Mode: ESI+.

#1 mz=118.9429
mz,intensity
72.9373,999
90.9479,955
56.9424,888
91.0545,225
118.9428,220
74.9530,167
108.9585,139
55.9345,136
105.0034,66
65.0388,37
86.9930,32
Likely inorganic or metal-containing ion. Retention time: 58 s.

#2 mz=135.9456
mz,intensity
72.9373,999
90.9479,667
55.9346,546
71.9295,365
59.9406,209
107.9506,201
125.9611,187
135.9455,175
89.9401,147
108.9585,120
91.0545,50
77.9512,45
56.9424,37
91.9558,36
Likely inorganic or metal-containing ion. Retention time: 58 s.

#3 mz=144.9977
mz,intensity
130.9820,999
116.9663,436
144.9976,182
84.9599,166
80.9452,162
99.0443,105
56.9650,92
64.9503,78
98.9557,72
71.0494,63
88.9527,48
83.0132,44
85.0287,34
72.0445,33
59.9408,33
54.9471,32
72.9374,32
Likely inorganic or metal-containing ion. Retention time: 57 s.

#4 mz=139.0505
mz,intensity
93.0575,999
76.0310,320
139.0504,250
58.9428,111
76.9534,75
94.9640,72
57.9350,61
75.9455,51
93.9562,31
C6H7N2O2+; most likely C6H6N2O2 as [M+H]+. No structure assigned. Retention time: 57 s.

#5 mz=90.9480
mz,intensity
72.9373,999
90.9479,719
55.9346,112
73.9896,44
Likely inorganic or metal-containing ion. A better scan would help confirm this. Retention time: 57 s.

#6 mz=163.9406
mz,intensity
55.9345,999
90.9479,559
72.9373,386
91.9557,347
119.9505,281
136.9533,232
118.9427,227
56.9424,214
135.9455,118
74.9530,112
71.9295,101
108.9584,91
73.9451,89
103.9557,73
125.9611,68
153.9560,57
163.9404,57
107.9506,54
Likely inorganic or metal-containing ion. Retention time: 57 s.

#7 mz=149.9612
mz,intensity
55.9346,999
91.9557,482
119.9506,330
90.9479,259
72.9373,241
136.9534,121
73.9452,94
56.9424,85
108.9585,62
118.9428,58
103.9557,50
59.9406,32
Likely inorganic or metal-containing ion. Retention time: 59 s.

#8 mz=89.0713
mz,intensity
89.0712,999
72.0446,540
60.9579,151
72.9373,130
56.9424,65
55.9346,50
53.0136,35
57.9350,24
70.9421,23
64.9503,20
C3H9N2O+; most likely C3H8N2O as [M+H]+. No structure assigned. Retention time: 57 s.
Candidates for C3H8N2O [M+H]+, with the chance of each: 1,1-Dimethylurea, CN(C)C(N)=O, p=15%; ethylurea, CCNC(N)=O, p=8%; alaninamide, CC(N)C(N)=O, p=6%; beta-alaninamide, NCCC(N)=O, p=5%; something else, p=66%
Fragment ions: 89.0712 = C3H9N2O+ precursor; 72.0446 = C3H6NO+ (NH3 lost)

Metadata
Organism or sample type: Mus musculus
Acquired on: Orbitrap ID-X
Preparation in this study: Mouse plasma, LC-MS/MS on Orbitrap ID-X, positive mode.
Sample: material: plasma; method: positive mode, Orbitrap ID-X; time: 1 h; treatment: Daboia russelii venom
Dataset: Snake Metabolomics bothrops Daboia
